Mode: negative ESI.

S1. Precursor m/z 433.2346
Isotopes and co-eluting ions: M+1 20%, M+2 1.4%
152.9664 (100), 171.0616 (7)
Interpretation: Ion formula probably C21H38O7P-. This scan alone may not settle the call. Much of the strong signal is not assigned to this ion. tR 32.8 min. CE 35.

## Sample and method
Listed for the study as a whole: Jatropha curcas, blank sample
MS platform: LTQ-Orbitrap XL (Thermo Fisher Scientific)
Sample metadata: dev stage: stage 2; organism: Jatropha curcas; tissue: fruit; isolate: KDRI2022_SE15_JC0002
Project: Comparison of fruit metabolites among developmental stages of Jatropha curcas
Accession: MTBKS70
